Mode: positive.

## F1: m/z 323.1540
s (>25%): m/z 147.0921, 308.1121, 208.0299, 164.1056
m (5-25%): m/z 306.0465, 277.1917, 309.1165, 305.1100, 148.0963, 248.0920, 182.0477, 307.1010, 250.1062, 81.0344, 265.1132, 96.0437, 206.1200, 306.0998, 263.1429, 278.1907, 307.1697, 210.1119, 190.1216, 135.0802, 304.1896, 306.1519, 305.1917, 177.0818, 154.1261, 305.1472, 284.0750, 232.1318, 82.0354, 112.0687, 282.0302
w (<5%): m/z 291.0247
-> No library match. No confident formula. Fragments with one fitting formula: 147.0921 C9H11N2+, 81.0344 C5H5O+. It comes off at 3.0 min.

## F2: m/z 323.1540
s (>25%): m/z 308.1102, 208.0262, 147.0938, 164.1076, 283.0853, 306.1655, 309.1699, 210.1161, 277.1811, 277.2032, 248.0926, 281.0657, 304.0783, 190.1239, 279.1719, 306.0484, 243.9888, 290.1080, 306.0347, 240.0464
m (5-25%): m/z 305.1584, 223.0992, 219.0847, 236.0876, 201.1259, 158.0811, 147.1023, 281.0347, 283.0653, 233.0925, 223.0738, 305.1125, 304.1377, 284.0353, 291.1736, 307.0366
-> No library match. No confident formula. Fragments with one fitting formula: 164.1076 C10H14NO+, 147.1023 C7H15O3+. It comes off at 3.0 min.

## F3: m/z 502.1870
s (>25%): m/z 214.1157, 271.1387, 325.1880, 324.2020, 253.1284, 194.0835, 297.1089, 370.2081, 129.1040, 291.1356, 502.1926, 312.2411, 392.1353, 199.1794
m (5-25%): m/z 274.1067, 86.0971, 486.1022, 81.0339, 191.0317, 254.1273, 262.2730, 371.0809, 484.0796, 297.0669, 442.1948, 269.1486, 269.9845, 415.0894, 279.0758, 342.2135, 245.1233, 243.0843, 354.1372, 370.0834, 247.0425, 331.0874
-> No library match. No confident formula. Fragments with one fitting formula: 86.0971 C5H12N+, 81.0339 C5H5O+. Often a marker: 86.0971 (leucine or isoleucine immonium); isomers are possible. It comes off at 3.0 min.

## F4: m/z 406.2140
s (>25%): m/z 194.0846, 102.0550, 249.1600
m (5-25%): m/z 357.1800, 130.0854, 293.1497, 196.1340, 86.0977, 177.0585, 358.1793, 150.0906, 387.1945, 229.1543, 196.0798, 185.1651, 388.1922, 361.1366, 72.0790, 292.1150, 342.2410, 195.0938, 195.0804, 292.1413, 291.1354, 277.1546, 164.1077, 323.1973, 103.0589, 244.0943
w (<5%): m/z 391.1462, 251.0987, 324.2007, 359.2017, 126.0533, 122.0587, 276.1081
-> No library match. No confident formula. Fragments with one fitting formula: 164.1077 C10H14NO+, 102.0550 C4H8NO2+. It comes off at 3.0 min.

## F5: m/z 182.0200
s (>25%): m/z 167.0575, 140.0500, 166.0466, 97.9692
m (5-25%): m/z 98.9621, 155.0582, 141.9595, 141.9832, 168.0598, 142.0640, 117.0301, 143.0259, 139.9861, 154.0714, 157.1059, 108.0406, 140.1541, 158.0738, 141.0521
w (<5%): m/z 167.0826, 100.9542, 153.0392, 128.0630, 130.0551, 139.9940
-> Likely siloxane background ion. A better scan would help confirm this. Confidence 0.93. It comes off at 3.1 min.

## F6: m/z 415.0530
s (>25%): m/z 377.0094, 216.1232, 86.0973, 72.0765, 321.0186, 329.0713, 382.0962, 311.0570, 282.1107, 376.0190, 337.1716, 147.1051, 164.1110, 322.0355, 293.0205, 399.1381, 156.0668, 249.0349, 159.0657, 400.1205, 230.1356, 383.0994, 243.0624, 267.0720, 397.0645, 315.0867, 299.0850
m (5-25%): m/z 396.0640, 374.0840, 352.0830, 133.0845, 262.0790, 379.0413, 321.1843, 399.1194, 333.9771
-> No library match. No confident formula. Fragments with one fitting formula: 159.0657 C7H11O4+, 86.0973 C5H12N+. Often a marker: 86.0973 (leucine or isoleucine immonium); isomers are possible. It comes off at 3.1 min.

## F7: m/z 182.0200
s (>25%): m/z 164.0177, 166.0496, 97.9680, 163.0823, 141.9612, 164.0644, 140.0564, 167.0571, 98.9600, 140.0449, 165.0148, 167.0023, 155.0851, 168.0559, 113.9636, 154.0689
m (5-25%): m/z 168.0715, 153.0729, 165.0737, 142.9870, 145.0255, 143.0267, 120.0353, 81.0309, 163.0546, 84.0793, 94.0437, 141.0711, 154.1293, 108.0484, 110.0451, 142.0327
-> Likely siloxane background ion. A better scan would help confirm this. Confidence 0.93. It comes off at 3.1 min.

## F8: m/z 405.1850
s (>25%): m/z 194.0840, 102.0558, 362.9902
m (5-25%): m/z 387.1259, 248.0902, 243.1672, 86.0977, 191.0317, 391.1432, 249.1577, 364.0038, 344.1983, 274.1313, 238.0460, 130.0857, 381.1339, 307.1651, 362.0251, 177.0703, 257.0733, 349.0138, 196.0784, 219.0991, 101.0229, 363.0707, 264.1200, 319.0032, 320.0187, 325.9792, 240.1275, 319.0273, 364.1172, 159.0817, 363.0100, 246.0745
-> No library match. No confident formula. Fragments with one fitting formula: 102.0558 C4H8NO2+, 101.0229 C4H5O3+. It comes off at 3.1 min.

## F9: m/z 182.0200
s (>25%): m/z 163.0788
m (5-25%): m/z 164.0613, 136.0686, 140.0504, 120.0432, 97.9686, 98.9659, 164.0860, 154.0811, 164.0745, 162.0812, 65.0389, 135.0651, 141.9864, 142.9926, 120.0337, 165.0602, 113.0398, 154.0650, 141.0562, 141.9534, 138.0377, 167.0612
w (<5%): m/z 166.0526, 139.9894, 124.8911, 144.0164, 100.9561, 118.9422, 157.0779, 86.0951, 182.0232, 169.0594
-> Likely siloxane background ion. A better scan would help confirm this. Confidence 0.92. It comes off at 3.1 min.

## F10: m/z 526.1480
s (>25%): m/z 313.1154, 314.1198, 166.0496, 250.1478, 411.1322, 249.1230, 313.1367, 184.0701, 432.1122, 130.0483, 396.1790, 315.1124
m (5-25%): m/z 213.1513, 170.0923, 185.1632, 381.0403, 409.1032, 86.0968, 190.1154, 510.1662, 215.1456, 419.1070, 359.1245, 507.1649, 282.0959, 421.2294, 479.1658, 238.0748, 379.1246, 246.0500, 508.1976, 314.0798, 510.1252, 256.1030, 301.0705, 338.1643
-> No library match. No confident formula. Fragments with one fitting formula: 170.0923 C7H12N3O2+, 86.0968 C5H12N+. Often a marker: 86.0968 (leucine or isoleucine immonium); isomers are possible. It comes off at 3.1 min.

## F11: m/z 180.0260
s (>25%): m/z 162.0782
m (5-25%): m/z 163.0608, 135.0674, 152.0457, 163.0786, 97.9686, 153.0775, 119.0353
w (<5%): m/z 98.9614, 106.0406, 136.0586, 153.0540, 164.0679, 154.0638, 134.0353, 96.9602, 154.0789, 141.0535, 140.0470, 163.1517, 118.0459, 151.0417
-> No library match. No confident formula. It comes off at 3.1 min.

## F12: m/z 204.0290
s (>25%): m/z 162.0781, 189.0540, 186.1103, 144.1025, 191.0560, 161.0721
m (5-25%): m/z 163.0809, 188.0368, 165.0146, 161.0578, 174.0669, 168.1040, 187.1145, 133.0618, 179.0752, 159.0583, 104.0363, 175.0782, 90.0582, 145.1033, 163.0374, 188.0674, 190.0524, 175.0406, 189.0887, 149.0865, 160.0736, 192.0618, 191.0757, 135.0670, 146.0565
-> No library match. No confident formula. It comes off at 3.1 min.

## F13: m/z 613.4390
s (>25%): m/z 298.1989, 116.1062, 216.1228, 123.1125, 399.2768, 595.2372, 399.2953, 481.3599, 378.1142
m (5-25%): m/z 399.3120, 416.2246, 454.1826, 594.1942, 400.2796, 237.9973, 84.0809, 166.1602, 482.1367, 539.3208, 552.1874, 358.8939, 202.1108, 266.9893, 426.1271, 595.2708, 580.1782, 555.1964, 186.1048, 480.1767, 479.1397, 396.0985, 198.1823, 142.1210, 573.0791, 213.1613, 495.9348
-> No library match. No confident formula. Fragments with one fitting formula: 166.1602 C11H20N+, 84.0809 C5H10N+. Often a marker: 84.0809 (lysine or pipecolate immonium); isomers are possible. It comes off at 3.1 min.

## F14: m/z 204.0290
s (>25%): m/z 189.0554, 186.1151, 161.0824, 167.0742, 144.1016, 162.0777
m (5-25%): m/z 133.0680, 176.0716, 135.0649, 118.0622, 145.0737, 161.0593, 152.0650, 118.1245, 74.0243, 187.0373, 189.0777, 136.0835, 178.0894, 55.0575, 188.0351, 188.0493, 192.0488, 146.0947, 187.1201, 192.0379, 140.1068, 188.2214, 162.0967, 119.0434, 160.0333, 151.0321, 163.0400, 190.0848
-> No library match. No confident formula. Fragments with one fitting formula: 74.0243 C2H4NO2+. It comes off at 3.1 min.

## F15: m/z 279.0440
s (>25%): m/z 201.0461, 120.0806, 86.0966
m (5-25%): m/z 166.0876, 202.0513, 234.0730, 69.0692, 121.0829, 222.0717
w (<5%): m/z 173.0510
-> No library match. No confident formula. Fragments with one fitting formula: 120.0806 C8H10N+. Often a marker: 120.0806 (phenylalanine immonium); isomers are possible. It comes off at 3.1 min.

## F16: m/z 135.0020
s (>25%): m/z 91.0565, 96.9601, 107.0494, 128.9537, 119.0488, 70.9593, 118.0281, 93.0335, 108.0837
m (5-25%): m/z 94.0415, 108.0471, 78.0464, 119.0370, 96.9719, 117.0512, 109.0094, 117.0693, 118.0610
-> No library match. No confident formula. It comes off at 3.1 min.

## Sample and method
Organism or sample type: Lecanicillium psalliotae
Mass spectrometer: Xevo TQ MS
Medium: oats
Strain: H35
Project: L psaliote H35 pure compared on three substrates
Tags: Hyperparasite fungi
Repository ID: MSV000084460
